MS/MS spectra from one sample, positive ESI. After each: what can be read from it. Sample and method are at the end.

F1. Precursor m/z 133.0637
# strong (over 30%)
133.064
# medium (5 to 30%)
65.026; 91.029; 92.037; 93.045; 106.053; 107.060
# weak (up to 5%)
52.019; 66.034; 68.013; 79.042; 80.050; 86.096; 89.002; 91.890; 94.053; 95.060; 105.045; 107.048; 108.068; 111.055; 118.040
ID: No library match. No formula scored well. Losses from the precursor: HCN to 106.053. Fragments with one fitting formula: 118.040 C6H4N3+, 105.045 C6H5N2+, 93.045 C5H5N2+, 91.029 C5H3N2+, 86.096 C5H12N+, 66.034 C4H4N+. RT = 8.0 min

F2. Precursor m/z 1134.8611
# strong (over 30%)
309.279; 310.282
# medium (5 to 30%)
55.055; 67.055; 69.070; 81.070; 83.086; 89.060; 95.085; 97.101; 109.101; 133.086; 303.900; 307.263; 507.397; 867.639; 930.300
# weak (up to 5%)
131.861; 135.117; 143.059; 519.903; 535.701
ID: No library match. No formula scored well. Fragments with one fitting formula: 133.086 C6H13O3+, 109.101 C8H13+, 97.101 C7H13+, 95.085 C7H11+, 89.060 C4H9O2+, 83.086 C6H11+, 81.070 C6H9+, 69.070 C5H9+, 67.055 C5H7+, 55.055 C4H7+. RT = 8.0 min

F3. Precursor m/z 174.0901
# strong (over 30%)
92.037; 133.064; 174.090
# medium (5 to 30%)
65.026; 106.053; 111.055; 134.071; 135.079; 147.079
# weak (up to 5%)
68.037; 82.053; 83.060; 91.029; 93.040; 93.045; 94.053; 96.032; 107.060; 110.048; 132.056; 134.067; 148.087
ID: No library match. No formula scored well. Losses from the precursor: HCN to 147.079. Fragments with one fitting formula: 134.071 C7H8N3+, 132.056 C7H6N3+. RT = 7.7 min

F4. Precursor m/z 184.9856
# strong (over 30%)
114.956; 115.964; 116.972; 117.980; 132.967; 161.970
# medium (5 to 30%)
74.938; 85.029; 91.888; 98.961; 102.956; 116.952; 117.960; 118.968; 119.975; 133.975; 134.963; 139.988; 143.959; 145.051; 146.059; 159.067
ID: Reads as inorganic or metal-containing ion. RT = 7.7 min

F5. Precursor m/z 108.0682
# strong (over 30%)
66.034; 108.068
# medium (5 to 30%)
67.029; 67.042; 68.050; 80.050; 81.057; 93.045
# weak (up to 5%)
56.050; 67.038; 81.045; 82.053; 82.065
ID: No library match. No formula scored well. Losses from the precursor: HCN to 81.057. Fragments with one fitting formula: 93.045 C5H5N2+, 80.050 C5H6N+, 68.050 C4H6N+, 67.029 C3H3N2+, 66.034 C4H4N+. RT = 8.1 min

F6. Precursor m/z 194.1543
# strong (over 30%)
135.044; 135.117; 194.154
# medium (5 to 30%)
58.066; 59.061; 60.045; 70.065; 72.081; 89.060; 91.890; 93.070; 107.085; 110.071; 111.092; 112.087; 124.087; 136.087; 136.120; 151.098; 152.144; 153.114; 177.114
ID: The ion is C12H20NO+. This scan alone may not settle the call. RT = 8.2 min.
Assigned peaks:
- m/z 58.066 C3H8N+ (C9H12O lost)
- m/z 60.045 C2H6NO+ (C10H14 lost)
- m/z 70.065 C4H8N+ (C8H12O lost)
- m/z 72.081 C4H10N+ (C8H10O lost)
- m/z 93.070 C7H9+ (C5H11NO lost)
- m/z 107.085 C8H11+ (C4H9NO lost)
- m/z 135.117 C10H15+ (C2H5NO lost)
- m/z 152.144 C10H18N+ (C2H2O lost)
- m/z 194.154 C12H20NO+ (precursor)

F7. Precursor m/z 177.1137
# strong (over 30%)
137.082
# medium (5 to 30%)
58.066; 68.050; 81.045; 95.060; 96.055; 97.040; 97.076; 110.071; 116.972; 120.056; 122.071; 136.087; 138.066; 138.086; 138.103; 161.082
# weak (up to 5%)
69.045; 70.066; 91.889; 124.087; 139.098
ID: Best ion formula, uncertain: C9H13N4+. Another ion of the same compound would help confirm this. RT = 8.0 min.
Assigned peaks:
- m/z 58.066 C3H8N+ (C6H5N3 lost)
- m/z 68.050 C4H6N+ (C5H7N3 lost)
- m/z 70.066 C4H8N+ (C5H5N3 lost)
- m/z 81.045 C4H5N2+ (C5H8N2 lost)
- m/z 95.060 C5H7N2+ (C4H6N2 lost)
- m/z 96.055 C4H6N3+ (C5H7N lost)
- m/z 97.076 C5H9N2+ (C4H4N2 lost)
- m/z 110.071 C5H8N3+ (C4H5N lost)
- m/z 120.056 C6H6N3+ (C3H7N lost)
- m/z 122.071 C6H8N3+ (C3H5N lost)
- m/z 124.087 C6H10N3+ (C3H3N lost)
- m/z 136.087 C7H10N3+ (C2H3N lost)
- m/z 137.082 C6H9N4+ (C3H4 lost)
- m/z 138.103 C7H12N3+ (C2HN lost)
- m/z 139.098 C6H11N4+ (C3H2 lost)
- m/z 161.082 C8H9N4+ (CH4 lost)

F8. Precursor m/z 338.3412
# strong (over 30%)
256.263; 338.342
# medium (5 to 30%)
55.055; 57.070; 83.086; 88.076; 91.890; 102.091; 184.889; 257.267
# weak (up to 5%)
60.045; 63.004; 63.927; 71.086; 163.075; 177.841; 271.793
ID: Likely N-cyclohexylhexadecanamide, CCCCCCCCCCCCCCCC(=O)NC1CCCCC1 or a close isomer (C22H43NO, [M+H]+). RT = 7.5 min.
Chance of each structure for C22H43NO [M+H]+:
- N-cyclohexylhexadecanamide, CCCCCCCCCCCCCCCC(=O)NC1CCCCC1 (0.72)
- not listed (0.28)
Assigned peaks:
- m/z 55.055 C4H7+
- m/z 57.070 C4H9+
- m/z 83.086 C6H11+
- m/z 88.076 C4H10NO+
- m/z 102.091 C5H12NO+
- m/z 256.263 C16H34NO+ (C6H10 lost)
- m/z 338.342 C22H44NO+ (precursor)

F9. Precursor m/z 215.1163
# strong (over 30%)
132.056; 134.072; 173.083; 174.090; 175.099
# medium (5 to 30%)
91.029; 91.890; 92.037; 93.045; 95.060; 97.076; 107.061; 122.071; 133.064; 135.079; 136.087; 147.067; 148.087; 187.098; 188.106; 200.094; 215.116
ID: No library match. No formula scored well. Losses from the precursor: HCN to 188.106. Fragments with one fitting formula: 173.083 C9H9N4+, 148.087 C8H10N3+, 147.067 C7H7N4+, 136.087 C7H10N3+, 107.061 C6H7N2+, 97.076 C5H9N2+, 95.060 C5H7N2+, 93.045 C5H5N2+, 91.029 C5H3N2+. RT = 8.0 min

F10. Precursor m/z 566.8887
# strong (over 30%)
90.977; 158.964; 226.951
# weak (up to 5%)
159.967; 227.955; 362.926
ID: Reads as inorganic or metal-containing ion. RT = 8.2 min

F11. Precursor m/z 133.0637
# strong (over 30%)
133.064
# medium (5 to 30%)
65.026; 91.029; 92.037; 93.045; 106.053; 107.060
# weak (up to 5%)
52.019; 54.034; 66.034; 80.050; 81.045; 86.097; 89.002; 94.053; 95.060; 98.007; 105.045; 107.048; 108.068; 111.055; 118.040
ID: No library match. No formula scored well. Losses from the precursor: HCN to 106.053. Fragments with one fitting formula: 118.040 C6H4N3+, 105.045 C6H5N2+, 93.045 C5H5N2+, 91.029 C5H3N2+, 86.097 C5H12N+, 66.034 C4H4N+. RT = 7.7 min

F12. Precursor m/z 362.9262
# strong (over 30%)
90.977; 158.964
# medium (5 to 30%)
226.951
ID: Likely salt cluster ion: C5H5O10Na6+. RT = 8.2 min

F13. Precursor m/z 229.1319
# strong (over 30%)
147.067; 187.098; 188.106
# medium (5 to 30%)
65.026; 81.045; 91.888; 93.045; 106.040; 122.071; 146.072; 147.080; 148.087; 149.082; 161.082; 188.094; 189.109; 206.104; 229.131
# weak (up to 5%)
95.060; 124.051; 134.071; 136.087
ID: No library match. No formula scored well. Fragments with one fitting formula: 161.082 C8H9N4+, 93.045 C5H5N2+, 81.045 C4H5N2+. RT = 8.0 min

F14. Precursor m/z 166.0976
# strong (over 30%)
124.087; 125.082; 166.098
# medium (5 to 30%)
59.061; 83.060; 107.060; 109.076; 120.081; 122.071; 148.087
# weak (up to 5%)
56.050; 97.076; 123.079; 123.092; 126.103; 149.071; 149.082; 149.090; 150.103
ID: Ion C8H12N3O+, likely [M+H]+ of C8H11N3O; structure open. RT = 8.2 min.
Chance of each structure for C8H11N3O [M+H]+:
- N-(2,5-dimethylpyrimidin-4-yl)acetamide, CC(=O)Nc1nc(C)ncc1C (in silico) (0.09)
- CC(=O)Nc1cnc(C)nc1C (in silico) (0.04)
- CC(=O)Nc1nc(C)cnc1C (in silico) (0.04)
- not listed (0.83)
Assigned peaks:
- m/z 59.061 C2H7N2+ (C6H5NO lost)
- m/z 83.060 C4H7N2+ (C4H5NO lost)
- m/z 107.060 C6H7N2+ (C2H5NO lost)
- m/z 109.076 C6H9N2+ (C2H3NO lost)
- m/z 122.071 C6H8N3+ (C2H4O lost)
- m/z 124.087 C6H10N3+ (C2H2O lost)
- m/z 148.087 C8H10N3+ (H2O lost)
- m/z 166.098 C8H12N3O+ (precursor)

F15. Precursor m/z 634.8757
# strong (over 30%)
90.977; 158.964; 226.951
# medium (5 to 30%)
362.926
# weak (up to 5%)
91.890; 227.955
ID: Reads as inorganic or metal-containing ion. RT = 8.2 min

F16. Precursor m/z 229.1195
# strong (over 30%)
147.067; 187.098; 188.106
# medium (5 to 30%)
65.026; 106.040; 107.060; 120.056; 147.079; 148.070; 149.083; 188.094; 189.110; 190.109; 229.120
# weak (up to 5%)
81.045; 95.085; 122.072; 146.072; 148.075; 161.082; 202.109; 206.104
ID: Best ion formula, uncertain: C11H13N6+. The call may need more than this one scan. RT = 8.0 min.
Assigned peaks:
- m/z 81.045 C4H5N2+ (C7H8N4 lost)
- m/z 95.085 C7H11+ (C4H2N6 lost)
- m/z 106.040 C5H4N3+ (C6H9N3 lost)
- m/z 107.060 C6H7N2+ (C5H6N4 lost)
- m/z 120.056 C6H6N3+ (C5H7N3 lost)
- m/z 122.072 C6H8N3+ (C5H5N3 lost)
- m/z 146.072 C8H8N3+ (C3H5N3 lost)
- m/z 147.067 C7H7N4+ (C4H6N2 lost)
- m/z 147.079 C8H9N3+•
- m/z 149.083 C7H9N4+ (C4H4N2 lost)
- m/z 161.082 C8H9N4+ (C3H4N2 lost)
- m/z 187.098 C10H11N4+ (CH2N2 lost)
- m/z 188.094 C9H10N5+ (C2H3N lost)
- m/z 188.106 C10H12N4+•
- m/z 229.120 C11H13N6+ (precursor)

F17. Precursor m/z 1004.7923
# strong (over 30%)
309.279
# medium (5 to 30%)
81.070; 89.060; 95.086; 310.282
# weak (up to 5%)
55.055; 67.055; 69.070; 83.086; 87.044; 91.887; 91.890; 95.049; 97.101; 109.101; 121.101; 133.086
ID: Ion C56H110NO13+, likely [M+NH4]+ of C56H106O13; structure open. RT = 7.8 min.
Chance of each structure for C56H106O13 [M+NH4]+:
- CCCCCCCCC=CCCCCCCCC(=O)OCCOCCOCCOCCOCCOCCOCCOCCOCCOCCOC(=O)CCCCCCCC=CCCCCCCCC (in silico) (0.14)
- not listed (0.86)
Assigned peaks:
- m/z 69.070 C5H9+
- m/z 81.070 C6H9+
- m/z 87.044 C4H7O2+
- m/z 95.086 C7H11+
- m/z 309.279 C20H37O2+

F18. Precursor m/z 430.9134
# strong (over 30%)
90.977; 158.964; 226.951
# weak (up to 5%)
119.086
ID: Likely salt cluster ion: C6H6O12Na7+. RT = 8.2 min

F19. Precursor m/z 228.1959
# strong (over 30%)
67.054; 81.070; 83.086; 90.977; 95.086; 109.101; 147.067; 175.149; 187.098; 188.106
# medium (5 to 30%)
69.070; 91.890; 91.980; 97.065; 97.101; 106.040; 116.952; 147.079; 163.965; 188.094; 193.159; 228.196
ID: Best ion formula, uncertain: C13H26NO2+. RT = 7.4 min

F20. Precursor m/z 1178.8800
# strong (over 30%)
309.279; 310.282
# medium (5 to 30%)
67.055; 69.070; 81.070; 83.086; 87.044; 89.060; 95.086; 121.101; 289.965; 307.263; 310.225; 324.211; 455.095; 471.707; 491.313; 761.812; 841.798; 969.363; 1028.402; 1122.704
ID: Best ion formula, uncertain: C71H120NO12+. RT = 8.0 min.
Assigned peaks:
- m/z 67.055 C5H7+
- m/z 69.070 C5H9+
- m/z 81.070 C6H9+
- m/z 83.086 C6H11+
- m/z 87.044 C4H7O2+
- m/z 95.086 C7H11+
- m/z 121.101 C9H13+
- m/z 307.263 C20H35O2+
- m/z 309.279 C20H37O2+
- m/z 761.812 C52H105O2+

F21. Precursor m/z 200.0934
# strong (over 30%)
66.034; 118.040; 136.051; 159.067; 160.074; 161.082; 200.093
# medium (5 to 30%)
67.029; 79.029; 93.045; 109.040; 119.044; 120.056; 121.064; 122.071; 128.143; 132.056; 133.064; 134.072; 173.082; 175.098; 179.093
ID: Best ion formula, uncertain: C10H10N5+. The call may need more than this one scan. RT = 7.8 min.
Assigned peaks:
- m/z 66.034 C4H4N+ (C6H6N4 lost)
- m/z 67.029 C3H3N2+ (C7H7N3 lost)
- m/z 79.029 C4H3N2+ (C6H7N3 lost)
- m/z 93.045 C5H5N2+ (C5H5N3 lost)
- m/z 118.040 C6H4N3+ (C4H6N2 lost)
- m/z 120.056 C6H6N3+ (C4H4N2 lost)
- m/z 122.071 C6H8N3+ (C4H2N2 lost)
- m/z 132.056 C7H6N3+ (C3H4N2 lost)
- m/z 133.064 C7H7N3+•
- m/z 134.072 C7H8N3+ (C3H2N2 lost)
- m/z 159.067 C8H7N4+ (C2H3N lost)
- m/z 160.074 C8H8N4+•
- m/z 161.082 C8H9N4+ (C2HN lost)
- m/z 173.082 C9H9N4+ (HCN lost)
- m/z 200.093 C10H10N5+ (precursor)

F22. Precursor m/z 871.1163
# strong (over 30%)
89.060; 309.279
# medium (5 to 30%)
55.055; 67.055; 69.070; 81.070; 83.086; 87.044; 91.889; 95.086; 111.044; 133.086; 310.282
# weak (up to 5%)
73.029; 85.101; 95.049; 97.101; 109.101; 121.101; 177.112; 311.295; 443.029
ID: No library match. No formula scored well. Fragments with one fitting formula: 133.086 C6H13O3+, 111.044 C6H7O2+, 95.086 C7H11+, 89.060 C4H9O2+, 87.044 C4H7O2+, 83.086 C6H11+, 81.070 C6H9+, 69.070 C5H9+, 67.055 C5H7+, 55.055 C4H7+. Possible markers: 133.086 (polyethylene glycol unit), 89.060 (polyethylene glycol unit). RT = 7.5 min

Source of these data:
Mass spectrometer: Q Exactive
This injection: run type: blank
Study: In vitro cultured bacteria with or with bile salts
Tags: Bile acids, Mono-culture
